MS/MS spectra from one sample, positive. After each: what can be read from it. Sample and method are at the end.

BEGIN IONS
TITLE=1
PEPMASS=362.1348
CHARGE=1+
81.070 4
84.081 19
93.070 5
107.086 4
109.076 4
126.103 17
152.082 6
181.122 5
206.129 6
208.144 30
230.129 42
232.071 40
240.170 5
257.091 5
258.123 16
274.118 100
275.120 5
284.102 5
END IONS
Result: Small ions: 152.082 C7H10N3O+, 84.081 C5H10N+. Possible markers: 84.081 (lysine or pipecolate immonium). No formula scored well. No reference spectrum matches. It comes off at 3.7 min.

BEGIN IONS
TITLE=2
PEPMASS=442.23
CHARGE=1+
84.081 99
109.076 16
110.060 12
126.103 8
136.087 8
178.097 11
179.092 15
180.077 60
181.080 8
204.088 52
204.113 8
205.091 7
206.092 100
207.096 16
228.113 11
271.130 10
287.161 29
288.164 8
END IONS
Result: Small ions: 136.087 C7H10N3+, 110.060 C6H8NO+, 109.076 C6H9N2+, 84.081 C5H10N+. Possible markers: 84.081 (lysine or pipecolate immonium). No formula scored well. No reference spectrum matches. It comes off at 3.8 min.

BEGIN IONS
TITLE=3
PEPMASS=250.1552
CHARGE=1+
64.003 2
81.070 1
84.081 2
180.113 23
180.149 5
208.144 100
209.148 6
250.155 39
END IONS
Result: No formula scored well. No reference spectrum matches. It comes off at 3.9 min.

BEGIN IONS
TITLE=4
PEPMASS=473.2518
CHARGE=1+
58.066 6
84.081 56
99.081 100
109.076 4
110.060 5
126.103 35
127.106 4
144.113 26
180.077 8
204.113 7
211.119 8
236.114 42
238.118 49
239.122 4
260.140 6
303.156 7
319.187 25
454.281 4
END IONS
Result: Small ions: 144.113 C6H14N3O+, 110.060 C6H8NO+, 99.081 C6H11O+, 84.081 C5H10N+, 58.066 C3H8N+. Possible markers: 84.081 (lysine or pipecolate immonium). No formula scored well. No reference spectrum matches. It comes off at 4.0 min.

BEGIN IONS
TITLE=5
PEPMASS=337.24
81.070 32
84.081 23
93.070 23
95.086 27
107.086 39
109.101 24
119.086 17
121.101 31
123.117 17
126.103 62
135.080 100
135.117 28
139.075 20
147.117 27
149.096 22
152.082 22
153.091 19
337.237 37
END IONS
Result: Small ions: 147.117 C11H15+, 135.117 C10H15+, 123.117 C9H15+, 121.101 C9H13+, 119.086 C9H11+, 109.101 C8H13+, 107.086 C8H11+, 95.086 C7H11+, 93.070 C7H9+, 84.081 C5H10N+, 81.070 C6H9+. Possible markers: 84.081 (lysine or pipecolate immonium). No formula scored well. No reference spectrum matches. It comes off at 3.8 min.

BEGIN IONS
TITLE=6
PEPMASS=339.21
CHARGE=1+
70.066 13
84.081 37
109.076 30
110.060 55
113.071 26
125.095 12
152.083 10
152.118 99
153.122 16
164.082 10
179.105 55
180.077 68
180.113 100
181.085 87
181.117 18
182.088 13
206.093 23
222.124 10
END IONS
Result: Small ions: 152.118 C8H14N3+, 113.071 C5H9N2O+, 110.060 C6H8NO+, 109.076 C6H9N2+, 84.081 C5H10N+, 70.066 C4H8N+. Possible markers: 84.081 (lysine or pipecolate immonium). No formula scored well. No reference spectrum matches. It comes off at 4.0 min.

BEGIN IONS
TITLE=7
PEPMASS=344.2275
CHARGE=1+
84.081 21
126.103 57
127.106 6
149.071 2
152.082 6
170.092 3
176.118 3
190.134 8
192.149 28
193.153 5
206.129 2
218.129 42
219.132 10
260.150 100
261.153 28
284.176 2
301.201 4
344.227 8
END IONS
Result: Small ions: 152.082 C7H10N3O+, 84.081 C5H10N+. Possible markers: 84.081 (lysine or pipecolate immonium). No formula scored well. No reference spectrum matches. It comes off at 3.9 min.

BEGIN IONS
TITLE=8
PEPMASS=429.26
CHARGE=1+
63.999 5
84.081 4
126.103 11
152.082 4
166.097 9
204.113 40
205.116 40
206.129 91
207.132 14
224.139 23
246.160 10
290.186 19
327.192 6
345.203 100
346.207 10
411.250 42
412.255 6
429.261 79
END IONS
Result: Small ions: 166.097 C8H12N3O+. No formula scored well. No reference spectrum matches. It comes off at 3.8 min.

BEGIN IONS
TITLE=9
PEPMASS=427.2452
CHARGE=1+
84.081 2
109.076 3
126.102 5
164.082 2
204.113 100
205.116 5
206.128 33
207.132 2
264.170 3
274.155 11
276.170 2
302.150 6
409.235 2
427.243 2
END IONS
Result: No formula scored well. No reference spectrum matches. It comes off at 3.7 min.

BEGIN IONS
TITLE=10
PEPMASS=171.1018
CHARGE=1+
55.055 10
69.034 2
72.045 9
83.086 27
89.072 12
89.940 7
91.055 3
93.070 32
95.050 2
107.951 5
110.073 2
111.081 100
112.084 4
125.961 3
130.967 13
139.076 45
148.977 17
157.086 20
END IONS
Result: Small ions: 157.086 C8H13O3+, 111.081 C7H11O+, 93.070 C7H9+, 83.086 C6H11+, 55.055 C4H7+. No formula scored well. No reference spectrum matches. It comes off at 4.0 min.

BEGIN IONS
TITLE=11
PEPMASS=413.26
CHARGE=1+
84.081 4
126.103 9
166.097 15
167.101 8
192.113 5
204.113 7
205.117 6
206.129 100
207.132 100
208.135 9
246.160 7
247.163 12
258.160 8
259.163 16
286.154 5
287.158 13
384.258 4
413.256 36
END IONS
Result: The ion at 207.132 would be the monomer if this is a proton-bound dimer. Small ions: 166.097 C8H12N3O+. No formula scored well. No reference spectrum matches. It comes off at 3.8 min.

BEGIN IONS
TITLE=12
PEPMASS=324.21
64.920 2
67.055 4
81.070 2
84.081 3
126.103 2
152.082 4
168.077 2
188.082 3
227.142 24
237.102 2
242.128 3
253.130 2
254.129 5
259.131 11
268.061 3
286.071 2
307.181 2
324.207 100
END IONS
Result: Small ions: 152.082 C7H10N3O+, 84.081 C5H10N+, 81.070 C6H9+, 67.055 C5H7+. No formula scored well. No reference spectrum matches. It comes off at 3.9 min.

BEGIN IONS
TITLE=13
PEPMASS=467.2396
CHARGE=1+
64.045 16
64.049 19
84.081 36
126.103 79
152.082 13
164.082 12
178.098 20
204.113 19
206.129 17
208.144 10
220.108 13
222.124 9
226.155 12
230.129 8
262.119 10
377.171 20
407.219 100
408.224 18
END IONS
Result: Small ions: 152.082 C7H10N3O+, 84.081 C5H10N+. Possible markers: 84.081 (lysine or pipecolate immonium). No formula scored well. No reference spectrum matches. It comes off at 3.7 min.

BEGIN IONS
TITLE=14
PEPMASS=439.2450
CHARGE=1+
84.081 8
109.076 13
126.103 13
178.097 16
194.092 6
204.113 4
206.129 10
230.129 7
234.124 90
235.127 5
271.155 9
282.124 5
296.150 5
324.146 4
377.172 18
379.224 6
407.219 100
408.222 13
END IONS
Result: Small ions: 109.076 C6H9N2+, 84.081 C5H10N+. No formula scored well. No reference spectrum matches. It comes off at 3.7 min.

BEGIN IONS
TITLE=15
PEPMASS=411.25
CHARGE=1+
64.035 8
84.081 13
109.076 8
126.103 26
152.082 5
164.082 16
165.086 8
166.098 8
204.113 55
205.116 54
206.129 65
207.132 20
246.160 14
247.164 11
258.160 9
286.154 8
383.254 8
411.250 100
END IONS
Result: The ion at 206.129 would be the monomer if this is a proton-bound dimer. Small ions: 166.098 C8H12N3O+, 152.082 C7H10N3O+, 109.076 C6H9N2+, 84.081 C5H10N+. Possible markers: 84.081 (lysine or pipecolate immonium). No formula scored well. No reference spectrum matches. It comes off at 3.8 min.

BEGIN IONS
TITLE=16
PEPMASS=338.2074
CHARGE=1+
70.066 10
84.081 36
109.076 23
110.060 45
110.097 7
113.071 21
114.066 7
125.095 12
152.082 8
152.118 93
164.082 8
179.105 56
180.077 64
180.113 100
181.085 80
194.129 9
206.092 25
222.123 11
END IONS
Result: Small ions: 152.118 C8H14N3+, 152.082 C7H10N3O+, 114.066 C4H8N3O+, 113.071 C5H9N2O+, 110.097 C7H12N+, 110.060 C6H8NO+, 109.076 C6H9N2+, 84.081 C5H10N+, 70.066 C4H8N+. Possible markers: 84.081 (lysine or pipecolate immonium). No formula scored well. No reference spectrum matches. It comes off at 4.0 min.

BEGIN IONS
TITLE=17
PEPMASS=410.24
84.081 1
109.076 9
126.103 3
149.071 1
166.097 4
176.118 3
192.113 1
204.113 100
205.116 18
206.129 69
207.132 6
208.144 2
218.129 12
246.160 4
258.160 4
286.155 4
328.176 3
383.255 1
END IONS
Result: Small ions: 109.076 C6H9N2+. No formula scored well. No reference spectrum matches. It comes off at 3.9 min.

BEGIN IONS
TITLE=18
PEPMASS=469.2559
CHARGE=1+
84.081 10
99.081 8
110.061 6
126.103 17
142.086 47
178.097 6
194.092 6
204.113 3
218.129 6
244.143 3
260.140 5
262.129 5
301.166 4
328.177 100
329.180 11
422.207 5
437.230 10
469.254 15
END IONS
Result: Small ions: 142.086 C7H12NO2+, 110.061 C6H8NO+, 99.081 C6H11O+, 84.081 C5H10N+. No formula scored well. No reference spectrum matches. It comes off at 3.8 min.

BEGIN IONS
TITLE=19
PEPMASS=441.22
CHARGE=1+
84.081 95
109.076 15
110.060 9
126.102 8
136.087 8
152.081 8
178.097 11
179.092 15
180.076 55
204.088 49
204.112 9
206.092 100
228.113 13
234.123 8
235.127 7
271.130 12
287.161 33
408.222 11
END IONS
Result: Small ions: 152.081 C7H10N3O+, 136.087 C7H10N3+, 110.060 C6H8NO+, 109.076 C6H9N2+, 84.081 C5H10N+. Possible markers: 84.081 (lysine or pipecolate immonium). No formula scored well. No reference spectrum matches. It comes off at 3.8 min.

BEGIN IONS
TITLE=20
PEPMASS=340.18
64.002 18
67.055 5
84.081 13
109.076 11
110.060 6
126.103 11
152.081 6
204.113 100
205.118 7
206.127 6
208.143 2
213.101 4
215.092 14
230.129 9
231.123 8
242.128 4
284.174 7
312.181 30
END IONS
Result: Small ions: 110.060 C6H8NO+, 109.076 C6H9N2+, 84.081 C5H10N+. No formula scored well. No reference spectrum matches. It comes off at 3.8 min.

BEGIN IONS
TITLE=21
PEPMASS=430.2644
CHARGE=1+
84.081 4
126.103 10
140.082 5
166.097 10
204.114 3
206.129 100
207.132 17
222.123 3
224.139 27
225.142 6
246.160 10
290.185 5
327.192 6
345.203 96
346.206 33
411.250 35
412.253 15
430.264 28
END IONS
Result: Small ions: 166.097 C8H12N3O+. No formula scored well. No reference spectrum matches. It comes off at 3.8 min.

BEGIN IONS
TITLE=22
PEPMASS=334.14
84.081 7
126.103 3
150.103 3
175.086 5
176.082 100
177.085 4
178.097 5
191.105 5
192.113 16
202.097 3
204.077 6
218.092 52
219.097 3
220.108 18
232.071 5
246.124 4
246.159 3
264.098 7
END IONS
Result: Small ions: 84.081 C5H10N+. No formula scored well. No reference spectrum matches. It comes off at 3.7 min.

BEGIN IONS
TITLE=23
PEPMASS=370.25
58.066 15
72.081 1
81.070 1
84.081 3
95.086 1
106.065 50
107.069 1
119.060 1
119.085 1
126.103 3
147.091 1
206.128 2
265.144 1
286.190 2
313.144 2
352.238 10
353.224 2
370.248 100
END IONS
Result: Small ions: 106.065 C7H8N+, 84.081 C5H10N+, 58.066 C3H8N+. No formula scored well. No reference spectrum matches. It comes off at 3.8 min.

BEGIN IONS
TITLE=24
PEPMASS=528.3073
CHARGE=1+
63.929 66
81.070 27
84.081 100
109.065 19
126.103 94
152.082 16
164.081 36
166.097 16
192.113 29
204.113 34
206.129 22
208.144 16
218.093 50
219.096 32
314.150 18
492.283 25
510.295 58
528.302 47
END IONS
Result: Small ions: 166.097 C8H12N3O+, 152.082 C7H10N3O+, 109.065 C7H9O+, 84.081 C5H10N+, 81.070 C6H9+. Possible markers: 84.081 (lysine or pipecolate immonium). No formula scored well. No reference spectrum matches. It comes off at 3.9 min.

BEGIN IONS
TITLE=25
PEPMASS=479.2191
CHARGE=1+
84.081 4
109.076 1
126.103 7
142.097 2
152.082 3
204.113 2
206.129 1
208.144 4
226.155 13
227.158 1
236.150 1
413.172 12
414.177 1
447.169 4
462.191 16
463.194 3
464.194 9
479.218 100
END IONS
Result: Small ions: 152.082 C7H10N3O+, 142.097 C6H12N3O+, 109.076 C6H9N2+, 84.081 C5H10N+. Possible markers: 84.081 (lysine or pipecolate immonium). No formula scored well. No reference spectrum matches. It comes off at 3.8 min.

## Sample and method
Organism: Euphorbiaceae
Mass spectrometer: Q-Exactive Plus
Preparation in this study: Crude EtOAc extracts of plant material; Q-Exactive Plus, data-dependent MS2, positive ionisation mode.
Extract: ethyl acetate
Material: plant crude extract
Method: Q-Exactive Plus, ddMS2, positive mode
Setting: New Caledonia
Data set: New Caledonian Euphorbiaceae part1
